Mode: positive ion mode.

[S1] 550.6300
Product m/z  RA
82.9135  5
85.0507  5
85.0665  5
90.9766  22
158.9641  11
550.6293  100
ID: Likely inorganic or metal-containing ion. Retention 11.8 min.

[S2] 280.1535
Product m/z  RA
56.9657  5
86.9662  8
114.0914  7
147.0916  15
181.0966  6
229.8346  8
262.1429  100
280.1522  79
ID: Losses from the precursor: H2O to 262.1429. Candidate ion formulas, none certain: C15H22NO4+, score 0.95. The first would be C15H21NO4 as [M+H]+. Assuming C15H22NO4+: fragments: 262.1429 C15H20NO3+, 114.0914 C6H12NO+. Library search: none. Retention 2.2 min.

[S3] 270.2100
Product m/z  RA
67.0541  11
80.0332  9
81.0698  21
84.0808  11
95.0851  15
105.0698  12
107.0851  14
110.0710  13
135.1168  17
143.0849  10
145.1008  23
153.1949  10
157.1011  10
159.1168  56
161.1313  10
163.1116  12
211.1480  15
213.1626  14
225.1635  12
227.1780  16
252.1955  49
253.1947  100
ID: Fragments with one fitting formula: 67.0541 C5H7+. Formula: undetermined. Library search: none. Retention 2.9 min.

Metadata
Species: Mus musculus
Acquired on: Q Exactive
Run details: sleep: ad libitum; latitude and longitude as deposited: 42.06 N, 87.67 W; material: stool; strain: C57BL/6N; treatment: BBS (control); extract: methanol-water (1:1); time: post stress; method: C18 reverse phase, positive mode, Q Exactive
Title: ONR Primary - Stool
Tags: sleep, GNPS, ONR, Stool, Metabolomics
